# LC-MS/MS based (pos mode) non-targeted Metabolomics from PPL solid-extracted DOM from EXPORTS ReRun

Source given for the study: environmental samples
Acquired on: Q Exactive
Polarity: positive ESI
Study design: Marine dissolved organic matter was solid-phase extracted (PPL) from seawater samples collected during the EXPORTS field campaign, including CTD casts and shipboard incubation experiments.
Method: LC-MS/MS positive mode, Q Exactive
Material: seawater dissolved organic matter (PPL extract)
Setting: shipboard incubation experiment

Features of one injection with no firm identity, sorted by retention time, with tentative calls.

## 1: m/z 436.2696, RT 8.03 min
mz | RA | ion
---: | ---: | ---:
57.037 | 2 | 
57.070 | 8 | C4H9+
74.097 | 100 | C4H12N+
178.117 | 3 | 
217.768 | 6 | 
217.793 | 11 | 
291.309 | 3 | 
303.343 | 3 | 
396.153 | 3 | 
Result: Tentative composition C24H38NO6+. This ion alone may not settle the call.

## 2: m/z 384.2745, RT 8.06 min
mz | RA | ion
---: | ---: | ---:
57.071 | 11 | C4H9+
62.236 | 4 | 
74.097 | 100 | C4H12N+
87.842 | 4 | 
89.145 | 4 | 
218.409 | 19 | 
218.435 | 8 | 
229.450 | 4 | 
257.776 | 5 | 
Result: Ion formula C21H38NO5+; adduct and structure open.

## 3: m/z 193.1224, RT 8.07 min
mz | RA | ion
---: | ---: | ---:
57.071 | 28 | C4H9+
81.070 | 5 | C6H9+
93.070 | 6 | C7H9+
95.086 | 5 | C7H11+
105.070 | 11 | C8H9+
109.065 | 5 | C7H9O+
109.101 | 6 | C8H13+
119.049 | 15 | C8H7O+
119.086 | 12 | C9H11+
120.053 | 18 | 
121.101 | 5 | C9H13+
123.081 | 5 | C8H11O+
133.101 | 12 | C10H13+
135.117 | 5 | C10H15+
137.060 | 43 | C8H9O2+
137.096 | 11 | C9H13O+
146.975 | 6 | 
147.117 | 15 | C11H15+
175.112 | 10 | C12H15O+
175.148 | 11 | 
178.078 | 6 | 
193.122 | 100 | C12H17O2+ (precursor)
Result: Ion C12H17O2+, likely [M+H]+ of C12H16O2; structure open.

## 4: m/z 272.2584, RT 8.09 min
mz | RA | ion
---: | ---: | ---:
57.071 | 15 | C4H9+
58.066 | 35 | C3H8N+
68.063 | 1 | 
71.086 | 8 | C5H11+
85.102 | 3 | C6H13+
102.055 | 1 | 
104.071 | 38 | C4H10NO2+
217.830 | 1 | 
217.855 | 2 | 
272.258 | 100 | C16H34NO2+ (precursor)
Result: [M+H]+ of C16H33NO2; probably 2-(Dodecyldimethylammonio)acetate, CCCCCCCCCCCC[N+](C)(C)CC(=O)[O-] or a near isomer. Class: Carboxylic acids and derivatives.
Possible structures for C16H33NO2 [M+H]+ (probability): 2-(Dodecyldimethylammonio)acetate, CCCCCCCCCCCC[N+](C)(C)CC(=O)[O-] 0.82 | other 0.18

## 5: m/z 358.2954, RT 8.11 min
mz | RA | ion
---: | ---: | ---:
57.071 | 7 | C4H9+
74.097 | 100 | C4H12N+
78.930 | 4 | 
95.086 | 5 | C7H11+
110.097 | 7 | C7H12N+
137.108 | 7 | 
139.847 | 4 | 
154.109 | 5 | 
303.335 | 8 | 
Result: Tentative composition C20H40NO4+.

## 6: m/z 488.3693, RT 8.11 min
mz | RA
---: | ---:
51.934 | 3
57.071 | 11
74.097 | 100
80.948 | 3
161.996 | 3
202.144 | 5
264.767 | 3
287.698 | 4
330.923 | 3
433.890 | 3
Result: Small ions: 74.097 C4H12N+. Formula candidates: C25H50N3O6+ 0.09.

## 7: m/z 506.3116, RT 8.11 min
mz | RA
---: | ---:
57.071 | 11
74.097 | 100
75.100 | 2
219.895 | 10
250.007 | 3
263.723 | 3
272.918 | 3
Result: Small ions: 74.097 C4H12N+. Formula candidates: C28H44NO7+ 0.26.

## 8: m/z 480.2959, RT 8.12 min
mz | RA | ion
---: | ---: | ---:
57.071 | 10 | C4H9+
68.026 | 3 | 
74.097 | 100 | C4H12N+
77.970 | 3 | 
127.987 | 3 | 
148.840 | 3 | 
158.878 | 3 | 
219.093 | 17 | 
307.848 | 3 | 
350.851 | 3 | 
Result: Tentative composition C26H42NO7+. This ion alone may not settle the call.
